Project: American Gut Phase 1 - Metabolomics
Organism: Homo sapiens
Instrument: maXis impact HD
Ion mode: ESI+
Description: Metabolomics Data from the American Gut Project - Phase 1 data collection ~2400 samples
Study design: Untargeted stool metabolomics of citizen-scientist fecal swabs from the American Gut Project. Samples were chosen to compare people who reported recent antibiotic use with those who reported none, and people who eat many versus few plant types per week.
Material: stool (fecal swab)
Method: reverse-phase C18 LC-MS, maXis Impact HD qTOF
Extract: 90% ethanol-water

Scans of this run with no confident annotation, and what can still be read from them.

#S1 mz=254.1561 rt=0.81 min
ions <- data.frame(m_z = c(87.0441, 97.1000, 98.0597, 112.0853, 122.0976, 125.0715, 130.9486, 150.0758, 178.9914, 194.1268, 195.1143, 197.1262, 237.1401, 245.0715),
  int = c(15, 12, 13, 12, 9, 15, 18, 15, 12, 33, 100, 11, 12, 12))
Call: Formula: undetermined. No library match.

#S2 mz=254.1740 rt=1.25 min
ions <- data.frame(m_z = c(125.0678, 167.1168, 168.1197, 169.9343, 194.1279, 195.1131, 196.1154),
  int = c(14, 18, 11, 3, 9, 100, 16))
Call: Best ion formula, uncertain: C14H24NO3+. The call may need more than this one scan.

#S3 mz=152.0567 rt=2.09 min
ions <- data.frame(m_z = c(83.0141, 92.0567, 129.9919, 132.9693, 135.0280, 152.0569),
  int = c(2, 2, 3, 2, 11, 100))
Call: Composition C5H6N5O+; not identified further.

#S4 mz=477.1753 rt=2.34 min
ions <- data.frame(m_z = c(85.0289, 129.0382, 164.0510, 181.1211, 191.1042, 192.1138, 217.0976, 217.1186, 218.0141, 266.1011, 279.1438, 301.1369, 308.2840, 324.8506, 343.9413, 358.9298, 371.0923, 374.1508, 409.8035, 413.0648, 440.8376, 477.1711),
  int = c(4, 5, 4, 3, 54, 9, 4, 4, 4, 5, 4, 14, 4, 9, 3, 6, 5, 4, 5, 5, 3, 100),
  assignment = c("C4H5O2+", NA, NA, NA, "C8H11N6+", "C10H14N3O+", "C12H13N2O2+", "C9H17N2O4+", NA, NA, NA, NA, NA, NA, NA, NA, NA, NA, NA, NA, NA, "C20H25N6O8+ (precursor)"))
Call: Best ion formula, uncertain: C20H25N6O8+. This scan alone may not settle the call. Estimated probability 0.70.

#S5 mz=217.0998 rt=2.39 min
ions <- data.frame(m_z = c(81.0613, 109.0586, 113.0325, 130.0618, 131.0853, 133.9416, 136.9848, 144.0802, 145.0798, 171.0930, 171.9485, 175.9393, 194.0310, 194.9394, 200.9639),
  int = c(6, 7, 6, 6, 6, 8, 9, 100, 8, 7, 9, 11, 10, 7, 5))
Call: Formula: undetermined. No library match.

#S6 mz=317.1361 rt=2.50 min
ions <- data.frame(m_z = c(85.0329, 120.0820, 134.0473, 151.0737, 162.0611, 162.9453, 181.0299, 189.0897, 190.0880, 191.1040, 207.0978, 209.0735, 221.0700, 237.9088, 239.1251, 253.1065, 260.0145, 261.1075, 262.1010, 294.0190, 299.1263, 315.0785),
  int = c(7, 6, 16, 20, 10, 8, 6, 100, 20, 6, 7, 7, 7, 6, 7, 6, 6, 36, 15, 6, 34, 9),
  assignment = c(NA, NA, NA, "C7H12NaO2+ (loss of C9H10O3)", NA, NA, NA, "C10H14NaO2+ (loss of C6H8O3)", NA, "C10H16NaO2+ (loss of C6H6O3)", NA, NA, NA, NA, NA, NA, NA, NA, NA, NA, "C16H20NaO4+ (loss of H2O)", NA))
Call: Best ion formula, uncertain: C16H22NaO5+. Estimated probability 0.59.

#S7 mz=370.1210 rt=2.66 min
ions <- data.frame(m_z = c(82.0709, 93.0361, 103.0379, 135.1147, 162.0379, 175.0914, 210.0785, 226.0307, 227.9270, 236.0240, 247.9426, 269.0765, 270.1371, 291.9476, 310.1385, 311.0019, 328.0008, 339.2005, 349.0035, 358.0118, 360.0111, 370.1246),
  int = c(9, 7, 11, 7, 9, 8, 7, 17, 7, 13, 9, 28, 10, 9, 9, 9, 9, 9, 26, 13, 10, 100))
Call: Best ion formula, uncertain: C19H20N3O3S+. This scan alone may not settle the call.

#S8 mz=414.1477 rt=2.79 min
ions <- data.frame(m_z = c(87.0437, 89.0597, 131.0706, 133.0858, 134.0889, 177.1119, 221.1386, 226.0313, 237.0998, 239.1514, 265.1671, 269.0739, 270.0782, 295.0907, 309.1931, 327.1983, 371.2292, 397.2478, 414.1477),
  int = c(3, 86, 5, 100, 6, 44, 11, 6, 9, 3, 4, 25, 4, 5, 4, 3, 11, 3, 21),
  assignment = c(NA, NA, "C6H11O3+", NA, NA, NA, NA, "C13H8NOS+ (loss of C8H16N2O3)", NA, NA, NA, "C15H13N2OS+ (loss of C6H11NO3)", NA, "C17H15N2OS+ (loss of C4H9NO3)", NA, NA, NA, NA, "C21H24N3O4S+ (precursor)"))
Call: Ion C21H24N3O4S+, likely [M+H]+ of C21H23N3O4S; structure open. This scan alone may not settle the call. Estimated probability 0.77.
Chance of each structure for C21H23N3O4S [M+H]+: O=C(O)COCCN1CCN(C2=Nc3ccc(O)cc3Sc3ccccc32)CC1 (in silico) (0.12); none of these (0.88)

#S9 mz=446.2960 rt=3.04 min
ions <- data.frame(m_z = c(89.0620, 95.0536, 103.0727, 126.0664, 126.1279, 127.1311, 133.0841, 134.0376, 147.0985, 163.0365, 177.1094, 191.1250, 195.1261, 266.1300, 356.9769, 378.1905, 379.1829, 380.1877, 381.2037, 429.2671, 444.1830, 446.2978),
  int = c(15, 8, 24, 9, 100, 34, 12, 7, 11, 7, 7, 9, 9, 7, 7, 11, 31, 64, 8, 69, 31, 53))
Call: Best ion formula, uncertain: C19H44NO10+. Some main peaks are unassigned, so the spectrum may be mixed.

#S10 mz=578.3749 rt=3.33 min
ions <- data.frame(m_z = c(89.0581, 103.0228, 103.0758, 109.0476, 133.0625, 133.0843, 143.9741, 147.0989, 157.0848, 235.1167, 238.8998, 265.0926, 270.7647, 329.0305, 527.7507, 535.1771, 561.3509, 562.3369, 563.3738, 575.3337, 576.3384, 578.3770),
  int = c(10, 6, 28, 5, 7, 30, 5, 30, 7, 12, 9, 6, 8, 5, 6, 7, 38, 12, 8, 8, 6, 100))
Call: Ion C25H56NO13+, likely [M+NH4]+ of C25H52O13; structure open.

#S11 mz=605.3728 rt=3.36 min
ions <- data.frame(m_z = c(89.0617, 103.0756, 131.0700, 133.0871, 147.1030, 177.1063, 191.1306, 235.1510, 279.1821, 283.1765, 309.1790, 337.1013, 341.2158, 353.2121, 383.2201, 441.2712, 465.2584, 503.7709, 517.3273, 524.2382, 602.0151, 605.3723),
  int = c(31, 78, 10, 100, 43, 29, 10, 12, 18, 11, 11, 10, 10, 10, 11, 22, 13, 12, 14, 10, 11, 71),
  assignment = c(NA, "C5H11O2+", "C6H11O3+", "C6H13O3+", NA, NA, NA, NA, "C13H27O6+", "C12H27O7+", NA, NA, "C15H33O8+", NA, NA, "C20H41O10+ (loss of C7H16O4)", NA, NA, NA, NA, NA, "C27H57O14+ (precursor)"))
Call: Likely COCCOCCOCCOCCOCCOCCOCCOCCOCCOCCOCCOCCOCCO (C27H56O14, [M+H]+). Likely class: Organooxygen compounds. Estimated probability 0.72.
Chance of each structure for C27H56O14 [M+H]+: COCCOCCOCCOCCOCCOCCOCCOCCOCCOCCOCCOCCOCCO (0.72); none of these (0.28)

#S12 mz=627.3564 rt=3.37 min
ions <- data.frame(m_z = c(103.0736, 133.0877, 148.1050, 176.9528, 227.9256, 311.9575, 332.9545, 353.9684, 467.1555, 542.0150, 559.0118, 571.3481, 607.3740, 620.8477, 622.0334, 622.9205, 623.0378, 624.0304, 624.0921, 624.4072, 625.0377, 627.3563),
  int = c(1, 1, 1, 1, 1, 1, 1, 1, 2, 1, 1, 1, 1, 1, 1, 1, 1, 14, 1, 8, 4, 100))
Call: Best ion formula, uncertain: C27H56NaO14+. This ion alone may not settle the call.

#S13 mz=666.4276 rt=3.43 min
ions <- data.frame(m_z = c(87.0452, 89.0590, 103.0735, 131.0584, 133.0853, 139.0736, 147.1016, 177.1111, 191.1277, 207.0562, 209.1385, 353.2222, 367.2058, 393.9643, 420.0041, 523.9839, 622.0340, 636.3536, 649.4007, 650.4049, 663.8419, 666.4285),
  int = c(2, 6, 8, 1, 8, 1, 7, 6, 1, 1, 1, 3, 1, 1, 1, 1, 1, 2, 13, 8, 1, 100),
  assignment = c(NA, "C4H9O2+", NA, NA, "C6H13O3+", NA, "C7H15O3+", NA, "C9H19O4+", NA, "C9H21O5+", "C19H31NO5+•", NA, NA, NA, NA, NA, NA, "C29H61O15+ (loss of NH3)", NA, NA, "C29H64NO15+ (precursor)"))
Call: Best ion formula, uncertain: C29H64NO15+. This scan alone may not settle the call. Estimated probability 0.73.
Chance of each structure for C29H60O15 [M+NH4]+: COCCOCCOCCOCCOCCOCCOCCOCCOCCOCCOCCOCCOCCOCCO (0.27); none of these (0.73)

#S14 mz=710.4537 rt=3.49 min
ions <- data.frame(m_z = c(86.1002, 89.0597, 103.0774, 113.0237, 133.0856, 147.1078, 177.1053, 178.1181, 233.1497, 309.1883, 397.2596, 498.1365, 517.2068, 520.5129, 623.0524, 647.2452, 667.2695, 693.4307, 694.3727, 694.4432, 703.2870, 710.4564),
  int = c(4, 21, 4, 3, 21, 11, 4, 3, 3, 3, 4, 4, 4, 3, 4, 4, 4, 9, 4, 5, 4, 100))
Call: Likely COCCOCCOCCOCCOCCOCCOCCOCCOCCOCCOCCOCCOCCOCCOCCO (C31H64O16, [M+NH4]+).

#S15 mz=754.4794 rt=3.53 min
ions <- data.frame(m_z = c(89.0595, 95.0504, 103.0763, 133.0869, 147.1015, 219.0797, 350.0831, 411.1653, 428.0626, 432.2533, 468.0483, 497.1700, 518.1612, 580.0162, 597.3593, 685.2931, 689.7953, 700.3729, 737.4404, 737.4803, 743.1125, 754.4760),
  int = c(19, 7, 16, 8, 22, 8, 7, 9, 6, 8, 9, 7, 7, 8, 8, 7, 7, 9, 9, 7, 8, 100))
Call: Likely COCCOCCOCCOCCOCCOCCOCCOCCOCCOCCOCCOCCOCCOCCOCCOCCO (C33H68O17, [M+NH4]+).

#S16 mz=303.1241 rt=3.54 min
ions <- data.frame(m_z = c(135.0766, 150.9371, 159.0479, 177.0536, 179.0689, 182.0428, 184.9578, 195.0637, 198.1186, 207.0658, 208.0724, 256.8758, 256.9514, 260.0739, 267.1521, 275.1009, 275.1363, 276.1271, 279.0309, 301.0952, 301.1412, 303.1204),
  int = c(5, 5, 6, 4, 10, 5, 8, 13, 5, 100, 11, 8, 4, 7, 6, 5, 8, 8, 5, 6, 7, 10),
  assignment = c(NA, NA, NA, NA, NA, NA, NA, NA, NA, "C11H11O4+ (loss of C6H8O)", "C11H12O4+•", NA, NA, NA, NA, NA, NA, NA, NA, NA, NA, "C17H19O5+ (precursor)"))
Call: Best ion formula, uncertain: C17H19O5+. Likely class: Isocoumarans. Estimated probability 0.89.
Chance of each structure for C17H20O6 [M+H-H2O]+: mycophenolic acid, COc1c(C)c2c(c(O)c1CC=C(C)CCC(=O)O)C(=O)OC2 (0.30); COc1c(C)c2c(c(O)c1CC=CCCCC(=O)O)C(=O)OC2 (0.05); COc1c(CC=C(C)CCC(=O)O)c(O)c(C)c2c1C(=O)OC2 (0.03); none of these (0.62)

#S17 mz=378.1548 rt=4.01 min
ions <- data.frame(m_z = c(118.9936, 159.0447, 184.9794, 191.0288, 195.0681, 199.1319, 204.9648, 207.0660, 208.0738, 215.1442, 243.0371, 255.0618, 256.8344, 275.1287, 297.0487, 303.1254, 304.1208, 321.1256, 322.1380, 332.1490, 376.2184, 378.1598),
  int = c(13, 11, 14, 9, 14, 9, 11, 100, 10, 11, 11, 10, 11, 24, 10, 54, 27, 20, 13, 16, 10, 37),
  assignment = c(NA, "C10H7O2+", NA, NA, "C13H9NO+•", NA, NA, "C11H11O4+ (loss of C8H13NO3)", "C11H12O4+•", "C15H19O+ (loss of C4H5NO6)", "C9H9NO7+•", NA, NA, "C16H19O4+ (loss of C3H5NO3)", NA, NA, NA, NA, NA, "C18H22NO5+ (loss of CH2O2)", NA, "C19H24NO7+ (precursor)"))
Call: Ion C19H24NO7+, likely [M+H]+ of C19H23NO7; structure open. Estimated probability 0.89.
Chance of each structure: COc1c(C)c2c(c(O)c1CC=C(C)CCC(=O)NCC(=O)O)C(=O)OC2 as [M+H]+ (0.31); COc1c(C)c2c(c(OC(C)=O)c1CC=C(C)CCC(=O)NO)C(=O)OC2 as [M+H]+ (0.22); COc1c(C)c2c(c(O)c1CC=C(C)C1CC(=O)OC(=O)C1)C(=O)OC2 as [M+NH4]+ (0.07); none of these (0.40)

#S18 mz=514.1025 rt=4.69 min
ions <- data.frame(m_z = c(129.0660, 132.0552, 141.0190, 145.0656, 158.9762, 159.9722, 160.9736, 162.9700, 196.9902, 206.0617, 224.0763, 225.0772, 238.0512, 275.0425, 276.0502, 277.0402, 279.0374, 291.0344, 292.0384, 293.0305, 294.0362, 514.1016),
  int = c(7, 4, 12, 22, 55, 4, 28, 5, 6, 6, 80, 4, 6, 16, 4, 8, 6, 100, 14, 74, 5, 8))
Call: By mass alone: 141.0190 C6H5O4+, 129.0660 C5H9N2O2+. Formula: undetermined. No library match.

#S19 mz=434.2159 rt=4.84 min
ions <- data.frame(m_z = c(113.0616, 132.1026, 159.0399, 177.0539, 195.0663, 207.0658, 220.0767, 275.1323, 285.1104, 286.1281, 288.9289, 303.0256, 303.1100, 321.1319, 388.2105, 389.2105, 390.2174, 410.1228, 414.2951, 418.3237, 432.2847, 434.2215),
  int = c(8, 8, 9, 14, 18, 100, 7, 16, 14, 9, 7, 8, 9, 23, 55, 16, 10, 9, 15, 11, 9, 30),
  assignment = c(NA, "C6H14NO2+", NA, "C10H9O3+", "C10H11O4+", "C11H11O4+", "C15H10NO+", NA, NA, "C13H20NO6+ (loss of C10H12O)", NA, NA, NA, "C17H21O6+ (loss of C6H11NO)", "C22H30NO5+ (loss of CH2O2)", NA, NA, NA, NA, NA, NA, "C23H32NO7+ (precursor)"))
Call: Ion C23H32NO7+, likely [M+H]+ of C23H31NO7; structure open. Estimated probability 0.79.
Chance of each structure for C23H31NO7 [M+H]+: CCC(C)C(NC(=O)CCC(C)=CCc1c(O)c2c(c(C)c1OC)COC2=O)C(=O)O (0.21); COC(=O)C(NC(=O)CCC(C)=CCc1c(O)c2c(c(C)c1OC)COC2=O)C(C)C (0.20); mycophenolate mofetil, COc1c(C)c2c(c(O)c1CC=C(C)CCC(=O)OCCN1CCOCC1)C(=O)OC2 (0.08); COc1c(C)c2c(c(O)c1CC=C(C)CCC(=O)NC(CC(C)C)C(=O)O)C(=O)OC2 (0.04); none of these (0.47)

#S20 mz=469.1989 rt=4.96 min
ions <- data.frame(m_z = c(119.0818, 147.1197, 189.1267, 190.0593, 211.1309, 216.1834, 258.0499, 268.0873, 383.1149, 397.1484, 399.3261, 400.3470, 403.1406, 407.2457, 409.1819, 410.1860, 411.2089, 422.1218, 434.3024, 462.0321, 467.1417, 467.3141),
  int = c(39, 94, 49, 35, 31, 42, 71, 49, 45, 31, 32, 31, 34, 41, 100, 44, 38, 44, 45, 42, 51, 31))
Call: By mass alone: 119.0818 C4H11N2O2+. Formula: undetermined. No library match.

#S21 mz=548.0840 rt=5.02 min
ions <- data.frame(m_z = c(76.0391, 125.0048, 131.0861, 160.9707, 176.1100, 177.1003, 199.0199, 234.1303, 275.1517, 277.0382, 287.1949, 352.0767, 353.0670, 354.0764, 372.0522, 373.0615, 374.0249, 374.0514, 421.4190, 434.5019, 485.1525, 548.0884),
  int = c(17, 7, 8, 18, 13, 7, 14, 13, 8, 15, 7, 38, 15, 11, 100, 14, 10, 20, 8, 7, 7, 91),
  assignment = c("C2H6NO2+", NA, "C10H11+", NA, NA, NA, NA, NA, NA, NA, NA, NA, NA, NA, "C18H17Cl2NNaO2+ (loss of C6H8O6)", NA, NA, "C23H14Cl2N+ (loss of CH11NaO8)", NA, NA, NA, "C24H25Cl2NNaO8+ (precursor)"))
Call: Best ion formula, uncertain: C24H25Cl2NNaO8+. This ion alone may not settle the call. Estimated probability 0.65.

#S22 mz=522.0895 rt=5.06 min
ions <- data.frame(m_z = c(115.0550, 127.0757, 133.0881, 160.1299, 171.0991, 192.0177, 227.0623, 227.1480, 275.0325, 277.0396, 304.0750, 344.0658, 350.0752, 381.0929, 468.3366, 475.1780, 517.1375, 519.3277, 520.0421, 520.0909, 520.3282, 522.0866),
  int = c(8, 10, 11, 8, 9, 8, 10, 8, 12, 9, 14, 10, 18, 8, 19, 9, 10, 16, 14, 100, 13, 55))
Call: By mass alone: 127.0757 C7H11O2+, 115.0550 C9H7+. Formula: undetermined. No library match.
